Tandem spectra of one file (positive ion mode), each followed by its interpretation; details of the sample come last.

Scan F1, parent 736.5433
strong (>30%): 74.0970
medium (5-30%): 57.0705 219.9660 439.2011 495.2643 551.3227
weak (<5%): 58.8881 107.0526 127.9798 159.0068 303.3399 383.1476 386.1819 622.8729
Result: Small ions: 74.0970 C4H12N+, 57.0705 C4H9+. Observed at 15.1 min.

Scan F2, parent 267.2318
strong (>30%): 55.0549 [C4H7+] 67.0549 [C5H7+] 69.0705 [C5H9+] 81.0704 [C6H9+] 83.0861 [C6H11+] 95.0860 [C7H11+] 97.1016 [C7H13+] 109.1016 [C8H13+] 121.1014 [C9H13+] 133.1012 [C10H13+] 135.1169 [C10H15+] 147.1170 217.1952 [C16H25+] 235.2057 [C16H27O+]
Result: Composition C17H31O2+; not identified further. Observed at 12.8 min.

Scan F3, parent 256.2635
strong (>30%): 256.2634 [C16H34NO+ precursor]
medium (5-30%): 57.0705 [C4H9+] 74.0606 [C3H8NO+] 88.0765 [C4H10NO+] 102.0917 [C5H12NO+]
weak (<5%): 71.0860 [C5H11+] 79.0309 116.1079 [C6H14NO+] 239.0406
Result: Likely Palmitamide, CCCCCCCCCCCCCCCC(N)=O or a close isomer (C16H33NO, [M+H]+). Observed at 13.9 min.
Structure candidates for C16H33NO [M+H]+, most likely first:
85% Palmitamide, CCCCCCCCCCCCCCCC(N)=O
15% not listed

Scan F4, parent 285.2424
strong (>30%): 57.0342 [C3H5O+] 57.0706 [C4H9+] 69.0705 [C5H9+] 71.0862 [C5H11+] 85.1019 [C6H13+] 217.2125 285.2447 [C17H33O3+ precursor]
medium (5-30%): 67.0548 [C5H7+] 81.0705 [C6H9+] 83.0859 [C6H11+] 95.0858 [C7H11+] 109.1018 [C8H13+] 268.9790 270.9767
Result: C17H33O3+; most likely C17H34O4 as [M+H-H2O]+. No structure assigned. Likely class: Glycerolipids. Observed at 14.4 min.

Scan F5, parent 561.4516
strong (>30%): 67.0549 [C5H7+] 69.0705 [C5H9+] 81.0704 [C6H9+] 83.0861 [C6H11+] 93.0704 [C7H9+] 95.0860 [C7H11+] 107.0858 [C8H11+] 109.1015 [C8H13+] 121.1014 [C9H13+] 123.1172 [C9H15+] 135.1171 [C10H15+] 561.4518 [C35H61O5+ precursor]
medium (5-30%): 79.0548 [C6H7+] 97.1013 [C7H13+]
Result: Best ion formula, uncertain: C35H61O5+. Observed at 13.0 min.

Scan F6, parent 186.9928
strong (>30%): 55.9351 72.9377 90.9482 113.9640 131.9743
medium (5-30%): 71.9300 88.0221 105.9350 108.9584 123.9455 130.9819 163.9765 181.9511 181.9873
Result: Likely inorganic or metal-containing ion. Observed at 15.7 min.

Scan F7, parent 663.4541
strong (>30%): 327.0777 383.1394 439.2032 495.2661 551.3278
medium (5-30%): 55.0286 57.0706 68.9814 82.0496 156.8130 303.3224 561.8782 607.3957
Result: Composition C42H64O4P+; not identified further. Observed at 14.9 min.

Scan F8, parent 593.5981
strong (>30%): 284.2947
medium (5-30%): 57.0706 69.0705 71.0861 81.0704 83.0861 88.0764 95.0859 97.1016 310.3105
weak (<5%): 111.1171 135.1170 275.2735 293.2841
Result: Best ion formula, uncertain: C38H77N2O2+. Observed at 13.1 min.

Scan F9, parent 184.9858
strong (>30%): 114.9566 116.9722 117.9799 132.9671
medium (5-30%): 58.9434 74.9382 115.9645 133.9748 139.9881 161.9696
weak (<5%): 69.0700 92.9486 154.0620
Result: Likely inorganic or metal-containing ion. Observed at 15.3 min.

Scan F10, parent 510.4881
strong (>30%): 60.0451 [C2H6NO+] 69.0705 [C5H9+] 81.0705 [C6H9+] 83.0861 [C6H11+] 95.0860 [C7H11+] 266.2844 [C18H36N+] 284.2950 [C18H38NO+] 492.4777 510.4880 [C32H64NO3+ precursor]
medium (5-30%): 55.0550 [C4H7+] 67.0549 [C5H7+] 97.1016 [C7H13+] 109.1015 [C8H13+] 226.2166 [C14H28NO+]
Result: Composition C32H64NO3+; not identified further. Likely class: Sphingolipids. Observed at 14.5 min.

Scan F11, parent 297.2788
strong (>30%): 55.0549 [C4H7+] 57.0706 [C4H9+] 69.0705 [C5H9+] 71.0861 [C5H11+] 81.0705 [C6H9+] 83.0862 [C6H11+] 95.0859 [C7H11+] 97.1018 [C7H13+] 107.0857 [C8H11+] 109.1017 [C8H13+] 121.1013 [C9H13+] 135.1169 [C10H15+] 149.1323 [C11H17+] 247.2437 [C18H31+]
Result: A weak lead: FA 18:1 methyl ester, C19H36O2, [M+H]+. Observed at 13.2 min.

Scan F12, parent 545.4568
strong (>30%): 67.0549 [C5H7+] 69.0705 [C5H9+] 81.0705 [C6H9+] 83.0861 [C6H11+] 93.0703 [C7H9+] 95.0861 [C7H11+] 109.1015 [C8H13+] 121.1017 [C9H13+] 545.4567 [C35H61O4+ precursor]
medium (5-30%): 55.0549 [C4H7+] 97.1016 [C7H13+] 107.0857 [C8H11+] 123.1170 [C9H15+] 135.1171 [C10H15+]
Result: Best ion formula, uncertain: C35H61O4+. Observed at 13.6 min.

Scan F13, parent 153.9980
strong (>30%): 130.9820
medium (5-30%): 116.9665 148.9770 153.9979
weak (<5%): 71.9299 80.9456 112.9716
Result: Likely inorganic or metal-containing ion. Observed at 15.9 min.

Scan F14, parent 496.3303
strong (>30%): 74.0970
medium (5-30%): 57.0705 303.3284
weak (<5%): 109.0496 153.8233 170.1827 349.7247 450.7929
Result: Small ions: 74.0970 C4H12N+, 57.0705 C4H9+. Tentative formulas, best first: C24H50NO7S+ 0.18. Observed at 14.8 min.

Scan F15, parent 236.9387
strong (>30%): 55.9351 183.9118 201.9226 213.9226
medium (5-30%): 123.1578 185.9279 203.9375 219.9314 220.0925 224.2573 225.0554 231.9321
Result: Likely inorganic or metal-containing ion. Observed at 15.7 min.

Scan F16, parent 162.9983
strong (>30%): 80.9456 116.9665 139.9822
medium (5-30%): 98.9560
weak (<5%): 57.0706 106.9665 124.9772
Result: Likely inorganic or metal-containing ion. Observed at 15.7 min.

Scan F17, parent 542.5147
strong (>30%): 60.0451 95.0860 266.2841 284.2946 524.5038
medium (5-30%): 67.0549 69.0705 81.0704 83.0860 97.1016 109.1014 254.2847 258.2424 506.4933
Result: Composition C33H68NO4+; not identified further. Observed at 13.4 min.

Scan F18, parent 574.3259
strong (>30%): 57.0705 [C4H9+] 71.0862 [C5H11+] 95.0859 [C7H11+] 239.2370 [C16H31O+] 313.2733
medium (5-30%): 81.0703 [C6H9+] 83.0863 [C6H11+] 85.1017 [C6H13+] 97.1014 [C7H13+] 109.1014 [C8H13+] 123.1169 [C9H15+] 217.0585 [C8H11NO6+•] 217.0839 257.2477 [C16H33O2+]
Result: Composition C25H52NO11S+; not identified further. Observed at 13.6 min.

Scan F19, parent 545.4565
strong (>30%): 67.0549 [C5H7+] 69.0706 [C5H9+] 81.0704 [C6H9+] 83.0861 [C6H11+] 93.0703 [C7H9+] 95.0860 [C7H11+] 109.1016 [C8H13+] 121.1012 [C9H13+] 545.4571 [C35H61O4+ precursor]
medium (5-30%): 55.0550 [C4H7+] 97.1015 [C7H13+] 107.0857 [C8H11+] 123.1170 [C9H15+] 135.1168 [C10H15+]
Result: Best ion formula, uncertain: C35H61O4+. Observed at 14.6 min.

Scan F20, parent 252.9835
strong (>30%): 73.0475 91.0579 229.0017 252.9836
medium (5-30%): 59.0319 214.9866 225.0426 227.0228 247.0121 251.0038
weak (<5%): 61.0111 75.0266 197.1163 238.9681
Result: Likely metal adduct ion. Observed at 17.6 min.

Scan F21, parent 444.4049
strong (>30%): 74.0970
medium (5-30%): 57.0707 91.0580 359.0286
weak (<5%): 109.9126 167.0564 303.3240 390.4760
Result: Tentative formulas, best first: C26H54NO4+ 0.54. Under C26H54NO4+: fragment formulas: 74.0970 C4H12N+, 57.0707 C4H9+. Observed at 13.5 min.

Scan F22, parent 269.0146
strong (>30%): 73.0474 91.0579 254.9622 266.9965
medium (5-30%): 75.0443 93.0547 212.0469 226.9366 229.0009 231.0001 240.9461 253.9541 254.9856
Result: Unassigned. Observed at 17.9 min.

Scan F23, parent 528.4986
strong (>30%): 60.0451 [C2H6NO+] 95.0860 [C7H11+] 266.2841 284.2947 492.4772 510.4880
medium (5-30%): 67.0549 [C5H7+] 69.0705 [C5H9+] 81.0704 [C6H9+] 83.0861 [C6H11+] 97.1016 [C7H13+] 109.1015 [C8H13+] 254.2842 [C17H36N+] 302.3052
Result: Composition C32H66NO4+; not identified further. Another ion of the same compound would help confirm this. Observed at 14.6 min.

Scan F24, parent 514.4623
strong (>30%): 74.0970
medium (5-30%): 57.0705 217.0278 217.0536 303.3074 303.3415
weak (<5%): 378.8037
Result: Tentative formulas, best first: C34H60NO2+ 0.74. If right, neutral C34H59NO2, [M+H]+. Under C34H60NO2+: fragment formulas: 74.0970 C4H12N+, 57.0705 C4H9+. Observed at 14.4 min.

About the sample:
Source: Pleurocapsa sp. PCC 7327
MS platform: Q Exactive HF
Method: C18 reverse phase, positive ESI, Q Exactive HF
Material: cell pellet
Extract: methanol-water (4:1)
Project: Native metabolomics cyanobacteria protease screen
Keywords: Native metabolomics, Cyanobacteria, Protease, Inhibitor
